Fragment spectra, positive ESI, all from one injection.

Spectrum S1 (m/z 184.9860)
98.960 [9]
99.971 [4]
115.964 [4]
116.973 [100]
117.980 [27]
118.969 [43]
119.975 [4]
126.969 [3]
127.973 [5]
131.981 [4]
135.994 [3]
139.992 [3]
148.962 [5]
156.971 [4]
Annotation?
Likely inorganic or metal-containing ion. RT = 12.4 min

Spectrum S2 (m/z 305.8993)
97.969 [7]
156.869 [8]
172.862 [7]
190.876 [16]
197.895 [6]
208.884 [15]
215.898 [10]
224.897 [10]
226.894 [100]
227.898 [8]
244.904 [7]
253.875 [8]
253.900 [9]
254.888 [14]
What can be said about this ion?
Likely inorganic or metal-containing ion. RT = 12.5 min

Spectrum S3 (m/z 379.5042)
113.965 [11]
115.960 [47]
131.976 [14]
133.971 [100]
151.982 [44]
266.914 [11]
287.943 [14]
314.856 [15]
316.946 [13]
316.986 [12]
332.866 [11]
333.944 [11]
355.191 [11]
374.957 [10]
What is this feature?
Likely inorganic or metal-containing ion. RT = 12.5 min

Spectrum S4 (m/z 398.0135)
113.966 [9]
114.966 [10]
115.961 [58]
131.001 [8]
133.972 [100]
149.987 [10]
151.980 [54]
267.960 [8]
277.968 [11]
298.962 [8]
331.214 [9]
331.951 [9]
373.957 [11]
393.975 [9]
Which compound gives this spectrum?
Likely inorganic or metal-containing ion. RT = 12.9 min

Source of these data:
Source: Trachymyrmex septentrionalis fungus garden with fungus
Mass spectrometer: maXis
Study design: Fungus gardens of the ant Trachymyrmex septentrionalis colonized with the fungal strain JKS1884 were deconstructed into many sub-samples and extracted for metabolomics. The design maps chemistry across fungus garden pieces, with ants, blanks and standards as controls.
Strain: JKS1884
Method: C18 reverse phase, ESI positive, maXis Q-TOF
Extract: dichloromethane-methanol 2:1
Material: fungus garden
Project: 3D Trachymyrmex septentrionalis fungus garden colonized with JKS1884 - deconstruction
